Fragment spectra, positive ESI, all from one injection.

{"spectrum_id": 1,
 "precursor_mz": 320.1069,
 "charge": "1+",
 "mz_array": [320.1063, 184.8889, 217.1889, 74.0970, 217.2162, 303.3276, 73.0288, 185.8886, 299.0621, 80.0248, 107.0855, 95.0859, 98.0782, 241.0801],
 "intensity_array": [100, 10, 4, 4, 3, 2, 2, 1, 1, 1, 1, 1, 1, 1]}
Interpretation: Low-mass fragments fit 107.0855 C8H11+, 95.0859 C7H11+, 80.0248 C3H2N3+, 74.0970 C4H12N+, 73.0288 C3H5O2+. Observed at 622 s.

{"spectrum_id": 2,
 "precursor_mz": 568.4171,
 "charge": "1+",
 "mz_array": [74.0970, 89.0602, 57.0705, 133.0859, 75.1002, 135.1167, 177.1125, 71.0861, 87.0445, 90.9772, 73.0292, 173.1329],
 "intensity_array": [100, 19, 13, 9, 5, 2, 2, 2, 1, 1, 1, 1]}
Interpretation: Low-mass fragments fit 133.0859 C6H13O3+, 89.0602 C4H9O2+, 74.0970 C4H12N+. Observed at 621 s.

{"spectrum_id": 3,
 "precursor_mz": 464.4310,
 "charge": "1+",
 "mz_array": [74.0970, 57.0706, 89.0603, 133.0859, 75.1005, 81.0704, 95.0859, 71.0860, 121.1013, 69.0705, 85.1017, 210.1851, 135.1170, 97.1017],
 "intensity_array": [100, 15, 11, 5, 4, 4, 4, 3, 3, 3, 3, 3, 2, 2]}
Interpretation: Low-mass fragments fit 89.0603 C4H9O2+, 74.0970 C4H12N+. Observed at 621 s.

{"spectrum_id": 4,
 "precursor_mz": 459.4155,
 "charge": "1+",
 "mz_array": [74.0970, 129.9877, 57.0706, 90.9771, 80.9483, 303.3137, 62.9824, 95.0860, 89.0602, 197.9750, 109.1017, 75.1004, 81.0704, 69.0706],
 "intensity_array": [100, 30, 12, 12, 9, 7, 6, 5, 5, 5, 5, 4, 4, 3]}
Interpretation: Tentative composition C26H55N2O4+. Observed at 623 s.
Annotated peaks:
  57.0706 C4H9+
  74.0970 C4H12N+
  95.0860 C7H11+
  109.1017 C8H13+

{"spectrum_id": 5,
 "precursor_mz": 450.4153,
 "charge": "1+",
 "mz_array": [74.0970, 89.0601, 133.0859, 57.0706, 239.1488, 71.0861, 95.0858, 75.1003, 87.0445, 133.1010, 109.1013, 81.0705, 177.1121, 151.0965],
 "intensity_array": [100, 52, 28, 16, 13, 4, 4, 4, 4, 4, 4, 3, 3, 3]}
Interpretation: Tentative composition C25H56NO5+. Observed at 621 s.
Annotated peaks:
  57.0706 C4H9+
  71.0861 C5H11+

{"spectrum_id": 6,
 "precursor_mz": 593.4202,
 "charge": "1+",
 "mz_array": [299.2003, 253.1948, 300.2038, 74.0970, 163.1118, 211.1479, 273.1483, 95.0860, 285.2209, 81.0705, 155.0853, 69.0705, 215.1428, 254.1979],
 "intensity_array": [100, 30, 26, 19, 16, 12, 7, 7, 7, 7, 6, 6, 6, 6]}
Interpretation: Low-mass fragments fit 163.1118 C11H15O+, 95.0860 C7H11+, 81.0705 C6H9+, 74.0970 C4H12N+, 69.0705 C5H9+. Observed at 620 s.

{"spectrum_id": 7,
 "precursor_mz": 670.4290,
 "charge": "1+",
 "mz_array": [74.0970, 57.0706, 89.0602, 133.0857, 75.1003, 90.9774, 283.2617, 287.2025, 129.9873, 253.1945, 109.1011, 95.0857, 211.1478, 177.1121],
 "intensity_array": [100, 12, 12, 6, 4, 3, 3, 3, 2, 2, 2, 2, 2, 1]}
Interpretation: Low-mass fragments fit 89.0602 C4H9O2+, 74.0970 C4H12N+. Observed at 619 s.

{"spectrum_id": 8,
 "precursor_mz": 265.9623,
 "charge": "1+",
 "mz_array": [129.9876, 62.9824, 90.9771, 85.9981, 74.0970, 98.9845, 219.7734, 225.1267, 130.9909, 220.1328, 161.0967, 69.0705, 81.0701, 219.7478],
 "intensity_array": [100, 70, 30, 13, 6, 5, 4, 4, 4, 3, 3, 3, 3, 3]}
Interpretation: Reads as inorganic or metal-containing ion. Observed at 619 s.

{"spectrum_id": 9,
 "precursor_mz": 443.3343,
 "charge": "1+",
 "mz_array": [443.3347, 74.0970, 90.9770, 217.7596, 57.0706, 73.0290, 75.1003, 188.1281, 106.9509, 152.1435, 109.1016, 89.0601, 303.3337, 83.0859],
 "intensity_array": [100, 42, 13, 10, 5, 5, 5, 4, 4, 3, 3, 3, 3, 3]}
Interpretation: Tentative composition C23H48NaO6+. A better scan would help confirm this. Observed at 623 s.

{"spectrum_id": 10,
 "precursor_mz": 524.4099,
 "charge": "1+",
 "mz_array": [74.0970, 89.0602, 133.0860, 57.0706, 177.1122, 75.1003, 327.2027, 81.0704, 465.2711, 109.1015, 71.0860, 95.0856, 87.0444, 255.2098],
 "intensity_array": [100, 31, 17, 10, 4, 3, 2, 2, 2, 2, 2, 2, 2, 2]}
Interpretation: Tentative composition C34H54NO3+. Observed at 620 s.
Annotated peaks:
  57.0706 C4H9+

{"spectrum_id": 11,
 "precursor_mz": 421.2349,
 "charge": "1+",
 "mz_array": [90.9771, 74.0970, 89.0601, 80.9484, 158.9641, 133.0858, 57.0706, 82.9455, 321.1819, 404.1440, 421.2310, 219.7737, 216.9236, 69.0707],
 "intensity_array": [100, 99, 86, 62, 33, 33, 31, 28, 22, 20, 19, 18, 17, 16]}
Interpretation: Tentative composition C25H34NaO4+. This ion alone may not settle the call. Much of the strong signal is not assigned to this ion. Observed at 620 s.

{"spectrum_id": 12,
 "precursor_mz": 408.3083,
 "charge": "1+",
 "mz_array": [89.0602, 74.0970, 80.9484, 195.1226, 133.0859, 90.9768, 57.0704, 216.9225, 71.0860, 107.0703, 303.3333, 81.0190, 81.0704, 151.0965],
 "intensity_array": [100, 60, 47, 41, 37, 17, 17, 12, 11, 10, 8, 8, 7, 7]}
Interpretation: Likely formula C22H43NO4 ([M+Na]+, ion C22H43NNaO4+). Observed at 623 s.
Annotated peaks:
  57.0704 C4H9+
  71.0860 C5H11+
  74.0970 C4H12N+
  81.0190 CH5O4+
  81.0704 C6H9+
  107.0703 C4H11O3+
  151.0965 C6H15O4+

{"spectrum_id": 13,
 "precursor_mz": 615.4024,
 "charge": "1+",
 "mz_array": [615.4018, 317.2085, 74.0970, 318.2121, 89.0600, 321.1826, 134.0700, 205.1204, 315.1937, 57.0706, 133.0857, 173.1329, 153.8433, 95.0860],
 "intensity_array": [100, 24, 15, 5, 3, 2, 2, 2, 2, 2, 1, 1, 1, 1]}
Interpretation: Low-mass fragments fit 89.0600 C4H9O2+, 74.0970 C4H12N+. Observed at 619 s.

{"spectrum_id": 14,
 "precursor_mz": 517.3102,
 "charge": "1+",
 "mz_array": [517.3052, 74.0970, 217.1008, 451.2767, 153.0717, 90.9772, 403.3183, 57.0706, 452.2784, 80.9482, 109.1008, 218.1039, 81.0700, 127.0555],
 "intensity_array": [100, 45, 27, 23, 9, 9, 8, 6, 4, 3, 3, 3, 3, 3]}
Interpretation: Low-mass fragments fit 81.0700 C6H9+, 74.0970 C4H12N+. Observed at 622 s.

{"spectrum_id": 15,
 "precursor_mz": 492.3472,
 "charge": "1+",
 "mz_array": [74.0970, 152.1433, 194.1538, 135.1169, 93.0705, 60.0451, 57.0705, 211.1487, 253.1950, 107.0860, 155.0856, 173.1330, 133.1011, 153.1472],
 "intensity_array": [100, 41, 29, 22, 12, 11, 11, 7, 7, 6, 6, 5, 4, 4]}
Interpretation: Tentative composition C32H46NO3+. This ion alone may not settle the call. Observed at 621 s.
Annotated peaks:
  57.0705 C4H9+
  60.0451 C2H6NO+
  74.0970 C4H12N+
  93.0705 C7H9+
  107.0860 C8H11+
  133.1011 C10H13+
  135.1169 C10H15+
  152.1433 C10H18N+
  155.0856 C12H11+
  173.1330 C13H17+
  194.1538 C12H20NO+
  211.1487 C16H19+
  253.1950 C19H25+

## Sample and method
Source given for the study: environmental samples
MS platform: Q Exactive HF
Preparation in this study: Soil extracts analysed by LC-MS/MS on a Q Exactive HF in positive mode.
Setting: forest
Method: positive mode LC-MS/MS, Q Exactive HF
Material: forest soil
Data set: Tuebingen Forest Soil Meta-Metabolome
Accession: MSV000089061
